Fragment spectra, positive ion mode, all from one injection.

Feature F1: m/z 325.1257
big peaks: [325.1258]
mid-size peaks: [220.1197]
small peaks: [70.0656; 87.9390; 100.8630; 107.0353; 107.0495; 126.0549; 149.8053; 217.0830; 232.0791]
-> Tentative formulas, best first: C12H17N6O5+ 0.20. Low-mass fragments fit 126.0549 C6H8NO2+, 107.0495 C7H7O+, 107.0353 C4H3N4+, 70.0656 C4H8N+. Often a marker: 70.0656 (proline immonium); isomers are possible. Retention 1.2 min.

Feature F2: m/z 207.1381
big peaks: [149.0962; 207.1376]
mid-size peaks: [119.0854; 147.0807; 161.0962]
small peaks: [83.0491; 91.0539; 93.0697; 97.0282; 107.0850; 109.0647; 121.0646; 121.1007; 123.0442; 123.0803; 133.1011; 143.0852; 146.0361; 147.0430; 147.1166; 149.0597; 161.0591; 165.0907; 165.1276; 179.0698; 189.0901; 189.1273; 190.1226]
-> Ion C13H19O2+, likely [M+H]+ of C13H18O2; structure open. Retention 1.2 min.
Peaks: 83.0491: C5H7O+; 91.0539: C7H7+; 93.0697: C7H9+; 97.0282: C5H5O2+; 107.0850: C8H11+; 109.0647: C7H9O+ (loss of C6H10O); 119.0854: C9H11+ (loss of C4H8O2); 121.0646: C8H9O+ (loss of C5H10O); 123.0442: C7H7O2+ (loss of C6H12); 143.0852: C11H11+ (loss of C2H8O2); 147.0807: C10H11O+ (loss of C3H8O); 147.1166: C11H15+ (loss of C2H4O2); 149.0597: C9H9O2+ (loss of C4H10); 161.0962: C11H13O+ (loss of C2H6O); 165.0907: C10H13O2+ (loss of C3H6); 165.1276: C11H17O+ (loss of C2H2O); 189.1273: C13H17O+ (loss of H2O); 207.1376: precursor

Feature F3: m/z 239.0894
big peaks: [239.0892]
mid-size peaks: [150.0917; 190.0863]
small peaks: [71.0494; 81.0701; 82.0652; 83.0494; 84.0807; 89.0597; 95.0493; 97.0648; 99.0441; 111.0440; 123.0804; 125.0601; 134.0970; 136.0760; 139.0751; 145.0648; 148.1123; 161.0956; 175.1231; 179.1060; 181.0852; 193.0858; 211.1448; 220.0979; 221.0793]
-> Losses from the precursor: H2O to 221.0793. Low-mass fragments fit 136.0760 C8H10NO+, 134.0970 C9H12N+, 125.0601 C7H9O2+, 111.0440 C6H7O2+, 99.0441 C5H7O2+, 97.0648 C6H9O+, 95.0493 C6H7O+, 89.0597 C4H9O2+, 84.0807 C5H10N+, 83.0494 C5H7O+, 82.0652 C5H8N+, 81.0701 C6H9+, 71.0494 C4H7O+. Often a marker: 136.0760 (tyrosine immonium), 89.0597 (polyethylene glycol unit), 84.0807 (lysine or pipecolate immonium); isomers are possible. Retention 1.2 min.

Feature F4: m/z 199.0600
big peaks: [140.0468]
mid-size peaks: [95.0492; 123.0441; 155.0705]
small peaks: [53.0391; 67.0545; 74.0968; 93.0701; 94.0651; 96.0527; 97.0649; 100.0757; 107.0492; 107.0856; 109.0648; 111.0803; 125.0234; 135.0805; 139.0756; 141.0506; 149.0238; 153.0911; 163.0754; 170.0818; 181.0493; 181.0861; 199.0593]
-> [M+H]+ of C9H10O5, probably Syringic acid, COc1cc(C(=O)O)cc(OC)c1O. Retention 1.2 min.
Structure candidates for C9H10O5 [M+H]+, most likely first: Syringic acid, COc1cc(C(=O)O)cc(OC)c1O, p=0.80; none of these, p=0.20
Peaks: 95.0492: C6H7O+; 109.0648: C7H9O+ (loss of C2H2O4); 123.0441: C7H7O2+ (loss of C2H4O3); 125.0234: C6H5O3+ (loss of C3H6O2); 140.0468: C7H8O3+•; 155.0705: C8H11O3+ (loss of CO2); 181.0493: C9H9O4+ (loss of H2O); 199.0593: precursor

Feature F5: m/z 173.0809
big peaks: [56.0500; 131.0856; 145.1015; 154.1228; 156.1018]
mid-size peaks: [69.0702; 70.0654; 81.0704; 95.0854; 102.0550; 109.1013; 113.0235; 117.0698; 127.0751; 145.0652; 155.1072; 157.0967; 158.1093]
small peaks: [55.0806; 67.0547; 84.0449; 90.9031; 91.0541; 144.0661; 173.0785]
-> Losses from the precursor: CH2O2 to 127.0751. Low-mass fragments fit 144.0661 C6H10NO3+, 113.0235 C5H5O3+, 102.0550 C4H8NO2+, 95.0854 C7H11+, 81.0704 C6H9+, 70.0654 C4H8N+, 69.0702 C5H9+, 67.0547 C5H7+, 56.0500 C3H6N+. Retention 1.1 min.

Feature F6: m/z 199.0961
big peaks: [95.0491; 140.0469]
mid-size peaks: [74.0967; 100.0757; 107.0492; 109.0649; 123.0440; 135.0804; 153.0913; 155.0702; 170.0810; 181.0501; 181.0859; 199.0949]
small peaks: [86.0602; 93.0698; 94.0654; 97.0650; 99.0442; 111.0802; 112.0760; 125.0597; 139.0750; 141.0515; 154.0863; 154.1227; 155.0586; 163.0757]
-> Ion C10H15O4+, likely [M+H]+ of C10H14O4; structure open. A better scan would help confirm this. Retention 1.2 min.
Peaks: 93.0698: C7H9+; 95.0491: C6H7O+; 97.0650: C6H9O+; 99.0442: C5H7O2+; 107.0492: C7H7O+ (loss of C3H8O3); 109.0649: C7H9O+ (loss of C3H6O3); 111.0802: C7H11O+ (loss of C3H4O3); 123.0440: C7H7O2+ (loss of C3H8O2); 125.0597: C7H9O2+ (loss of C3H6O2); 139.0750: C8H11O2+ (loss of C2H4O2); 140.0469: C7H8O3+•; 153.0913: C9H13O2+ (loss of CH2O2); 155.0702: C8H11O3+ (loss of C2H4O); 163.0757: C10H11O2+ (loss of 2 H2O); 181.0859: C10H13O3+ (loss of H2O); 199.0949: precursor

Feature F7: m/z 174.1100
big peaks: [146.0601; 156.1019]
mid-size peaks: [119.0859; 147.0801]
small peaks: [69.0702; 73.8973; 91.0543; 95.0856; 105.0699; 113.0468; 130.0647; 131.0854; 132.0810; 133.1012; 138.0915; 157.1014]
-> Unassigned. Retention 1.2 min.

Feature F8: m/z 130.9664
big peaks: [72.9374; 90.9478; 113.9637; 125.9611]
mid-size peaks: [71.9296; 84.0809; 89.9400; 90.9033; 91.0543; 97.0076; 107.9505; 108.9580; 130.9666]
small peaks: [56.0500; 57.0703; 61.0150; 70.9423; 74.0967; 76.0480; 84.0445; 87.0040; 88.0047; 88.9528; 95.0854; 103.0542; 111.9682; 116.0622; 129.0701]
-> Likely inorganic or metal-containing ion. Retention 1.3 min.

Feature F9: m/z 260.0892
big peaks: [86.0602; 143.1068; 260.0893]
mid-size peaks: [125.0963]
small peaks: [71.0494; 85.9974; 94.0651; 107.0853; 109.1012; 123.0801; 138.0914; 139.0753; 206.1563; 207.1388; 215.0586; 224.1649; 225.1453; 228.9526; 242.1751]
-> Ion C12H15NNaO4+, likely [M+Na]+ of C12H15NO4; structure open. Another ion of the same compound would help confirm this. Retention 1.1 min.
Peaks: 71.0494: C4H7O+; 86.0602: C4H8NO+; 94.0651: C6H8N+; 107.0853: C8H11+; 138.0914: C8H12NO+; 139.0753: C8H11O2+; 260.0893: precursor

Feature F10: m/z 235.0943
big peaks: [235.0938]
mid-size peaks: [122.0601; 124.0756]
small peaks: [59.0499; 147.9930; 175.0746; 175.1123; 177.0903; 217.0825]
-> Losses from the precursor: C2H4O2 to 175.0746. Low-mass fragments fit 124.0756 C7H10NO+, 59.0499 C3H7O+. Retention 1.2 min.

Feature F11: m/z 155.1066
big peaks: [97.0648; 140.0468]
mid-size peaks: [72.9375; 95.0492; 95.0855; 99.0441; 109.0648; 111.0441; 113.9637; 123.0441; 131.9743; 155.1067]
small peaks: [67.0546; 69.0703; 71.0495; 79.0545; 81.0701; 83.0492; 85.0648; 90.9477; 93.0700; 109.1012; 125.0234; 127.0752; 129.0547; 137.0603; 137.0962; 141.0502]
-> Ion C9H15O2+, likely [M+H]+ of C9H14O2; structure open. Retention 1.2 min.
Peaks: 67.0546: C5H7+ (loss of C4H8O2); 69.0703: C5H9+ (loss of C4H6O2); 71.0495: C4H7O+ (loss of C5H8O); 79.0545: C6H7+ (loss of C3H8O2); 81.0701: C6H9+ (loss of C3H6O2); 85.0648: C5H9O+ (loss of C4H6O); 93.0700: C7H9+ (loss of C2H6O2); 95.0492: C6H7O+ (loss of C3H8O); 95.0855: C7H11+ (loss of C2H4O2); 97.0648: C6H9O+ (loss of C3H6O); 99.0441: C5H7O2+ (loss of C4H8); 109.0648: C7H9O+ (loss of C2H6O); 109.1012: C8H13+ (loss of CH2O2); 111.0441: C6H7O2+ (loss of C3H8); 127.0752: C7H11O2+ (loss of C2H4); 137.0962: C9H13O+ (loss of H2O); 155.1067: precursor

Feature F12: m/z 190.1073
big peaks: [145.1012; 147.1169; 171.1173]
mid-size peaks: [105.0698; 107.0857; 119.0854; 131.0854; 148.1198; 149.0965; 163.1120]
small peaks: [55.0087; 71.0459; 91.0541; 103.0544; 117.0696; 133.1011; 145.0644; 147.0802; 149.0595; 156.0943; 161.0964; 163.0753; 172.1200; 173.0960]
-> No confident match or formula. Retention 1.2 min.

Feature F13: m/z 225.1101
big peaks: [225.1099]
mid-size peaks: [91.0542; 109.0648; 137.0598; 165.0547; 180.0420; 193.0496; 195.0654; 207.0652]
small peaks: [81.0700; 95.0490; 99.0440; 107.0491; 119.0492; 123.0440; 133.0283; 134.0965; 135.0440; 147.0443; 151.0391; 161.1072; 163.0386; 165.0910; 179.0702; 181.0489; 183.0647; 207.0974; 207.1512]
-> Tentative composition C10H18NaO4+. The call may need more than this one scan. Retention 1.2 min.

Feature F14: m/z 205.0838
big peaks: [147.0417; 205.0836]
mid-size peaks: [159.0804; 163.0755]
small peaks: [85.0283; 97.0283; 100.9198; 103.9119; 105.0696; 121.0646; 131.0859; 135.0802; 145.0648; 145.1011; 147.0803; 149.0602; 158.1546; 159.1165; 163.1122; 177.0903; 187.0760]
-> Tentative composition C10H14NaO3+. Retention 1.2 min.
Structure candidates for C10H14O3 [M+Na]+, most likely first: 2,2,6-trimethyl-7,7a-dihydro-3aH-1,3-benzodioxol-4-one, CC1=CC(=O)C2OC(C)(C)OC2C1, p=0.09; 2,2-dimethyl-4,4a,8,8a-tetrahydro-1,3-benzodioxin-5-one, CC1(C)OCC2C(=O)C=CCC2O1, p=0.07; 5-[(4S)-2,2-dimethyl-1,3-dioxolan-4-yl]penta-2,4-dienal, CC1(C)OCC(C=CC=CC=O)O1, p=0.06; 2,2,3a-trimethyl-4,7a-dihydro-1,3-benzodioxol-5-one, CC1(C)OC2C=CC(=O)CC2(C)O1, p=0.04; 2,2,7a-trimethyl-3a,4-dihydro-1,3-benzodioxol-5-one, CC1(C)OC2CC(=O)C=CC2(C)O1, p=0.03; none of these, p=0.71
Peaks: 85.0283: C4H5O2+; 105.0696: C8H9+; 121.0646: C8H9O+ (loss of C2H5NaO2); 145.0648: C10H9O+ (loss of H5NaO2); 147.0417: C7H8NaO2+ (loss of C3H6O); 147.0803: C10H11O+ (loss of H3NaO2); 149.0602: C9H9O2+ (loss of CH5NaO); 163.0755: C10H11O2+ (loss of H3NaO); 205.0836: precursor

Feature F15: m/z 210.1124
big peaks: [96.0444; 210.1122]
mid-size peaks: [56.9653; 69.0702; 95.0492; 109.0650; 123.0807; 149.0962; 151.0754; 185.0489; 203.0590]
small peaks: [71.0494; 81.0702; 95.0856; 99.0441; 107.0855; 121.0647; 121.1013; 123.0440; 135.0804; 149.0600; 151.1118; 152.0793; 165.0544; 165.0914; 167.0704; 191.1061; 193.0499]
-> Ion C11H16NO3+, likely [M+H]+ of C11H15NO3; structure open. Retention 1.2 min.
Peaks: 69.0702: C5H9+; 71.0494: C4H7O+; 81.0702: C6H9+; 95.0492: C6H7O+; 95.0856: C7H11+; 96.0444: C5H6NO+; 99.0441: C5H7O2+; 107.0855: C8H11+; 109.0650: C7H9O+; 121.0647: C8H9O+ (loss of C3H7NO2); 123.0440: C7H7O2+ (loss of C4H9NO); 149.0600: C9H9O2+ (loss of C2H7NO); 151.0754: C9H11O2+ (loss of C2H5NO); 151.1118: C10H15O+ (loss of CHNO2); 165.0544: C9H9O3+ (loss of C2H7N); 165.0914: C10H13O2+ (loss of CH3NO); 167.0704: C9H11O3+ (loss of C2H5N); 210.1122: precursor

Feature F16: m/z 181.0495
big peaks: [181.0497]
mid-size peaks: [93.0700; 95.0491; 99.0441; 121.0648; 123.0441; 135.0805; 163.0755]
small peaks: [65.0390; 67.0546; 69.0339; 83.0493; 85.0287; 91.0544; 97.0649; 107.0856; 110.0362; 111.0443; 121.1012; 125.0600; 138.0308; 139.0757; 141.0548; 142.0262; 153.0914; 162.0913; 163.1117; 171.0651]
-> Ion formula C9H9O4+; adduct and structure open. Retention 1.2 min.
Peaks: 65.0390: C5H5+; 67.0546: C5H7+; 69.0339: C4H5O+; 83.0493: C5H7O+ (loss of C4H2O3); 85.0287: C4H5O2+ (loss of C5H4O2); 91.0544: C7H7+ (loss of C2H2O4); 93.0700: C7H9+ (loss of C2O4); 95.0491: C6H7O+ (loss of C3H2O3); 97.0649: C6H9O+ (loss of C3O3); 99.0441: C5H7O2+ (loss of C4H2O2); 110.0362: C6H6O2+•; 111.0443: C6H7O2+ (loss of C3H2O2); 123.0441: C7H7O2+ (loss of C2H2O2); 125.0600: C7H9O2+ (loss of C2O2); 138.0308: C7H6O3+•; 142.0262: C6H6O4+•; 181.0497: precursor

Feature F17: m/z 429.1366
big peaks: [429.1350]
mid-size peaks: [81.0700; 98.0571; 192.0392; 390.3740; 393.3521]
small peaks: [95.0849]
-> Tentative composition C17H26NaO11+. Another ion of the same compound would help confirm this. Retention 1.3 min.
Peaks: 81.0700: C6H9+; 95.0849: C7H11+; 192.0392: C8H9NaO4+•; 429.1350: precursor

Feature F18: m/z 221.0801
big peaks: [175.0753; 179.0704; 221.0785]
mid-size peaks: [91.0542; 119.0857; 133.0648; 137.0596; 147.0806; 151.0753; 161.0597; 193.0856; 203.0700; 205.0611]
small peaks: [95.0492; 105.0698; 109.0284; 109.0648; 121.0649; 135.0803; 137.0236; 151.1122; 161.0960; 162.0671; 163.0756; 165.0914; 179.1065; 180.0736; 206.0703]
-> Tentative composition C12H13O4+. A better scan would help confirm this. Retention 1.2 min.
Peaks: 91.0542: C7H7+; 105.0698: C8H9+; 109.0284: C6H5O2+; 109.0648: C7H9O+; 119.0857: C9H11+; 121.0649: C8H9O+; 133.0648: C9H9O+ (loss of C3H4O3); 137.0236: C7H5O3+ (loss of C5H8O); 137.0596: C8H9O2+ (loss of C4H4O2); 147.0806: C10H11O+ (loss of C2H2O3); 151.0753: C9H11O2+ (loss of C3H2O2); 161.0597: C10H9O2+ (loss of C2H4O2); 163.0756: C10H11O2+ (loss of C2H2O2); 165.0914: C10H13O2+ (loss of C2O2); 175.0753: C11H11O2+ (loss of CH2O2); 179.0704: C10H11O3+ (loss of C2H2O); 193.0856: C11H13O3+ (loss of CO); 203.0700: C12H11O3+ (loss of H2O); 221.0785: precursor

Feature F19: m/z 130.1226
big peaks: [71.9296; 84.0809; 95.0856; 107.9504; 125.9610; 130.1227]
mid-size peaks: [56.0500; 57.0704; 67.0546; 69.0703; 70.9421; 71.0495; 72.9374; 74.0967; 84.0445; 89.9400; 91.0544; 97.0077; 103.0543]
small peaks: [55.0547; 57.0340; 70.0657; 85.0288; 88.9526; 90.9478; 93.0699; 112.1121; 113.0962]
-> Ion C7H16NO+, likely [M+H]+ of C7H15NO; structure open. Retention 1.1 min.
Peaks: 55.0547: C4H7+ (loss of C3H9NO); 56.0500: C3H6N+ (loss of C4H10O); 57.0704: C4H9+ (loss of C3H7NO); 67.0546: C5H7+ (loss of C2H9NO); 69.0703: C5H9+ (loss of C2H7NO); 70.0657: C4H8N+ (loss of C3H8O); 71.0495: C4H7O+ (loss of C3H9N); 74.0967: C4H12N+ (loss of C3H4O); 84.0809: C5H10N+ (loss of C2H6O); 95.0856: C7H11+ (loss of H2O + NH3); 112.1121: C7H14N+ (loss of H2O); 113.0962: C7H13O+ (loss of NH3); 130.1227: precursor

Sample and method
Organism: Homo sapiens
Mass spectrometer: Q Exactive
Study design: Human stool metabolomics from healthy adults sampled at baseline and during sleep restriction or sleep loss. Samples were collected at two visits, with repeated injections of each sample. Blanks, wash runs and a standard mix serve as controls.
Preparation in this study: Stool extracted with ethanol-water (9:1); reverse-phase C18 LC-MS/MS on a Q Exactive, positive electrospray mode, 5 uL injection.
Sample: method: C18 reverse phase, positive mode, Q Exactive; material: stool; treatment: sleep restriction/sleep loss; time: visit 1; extract: ethanol-water (9:1)
Study: ONR Primary - Stool
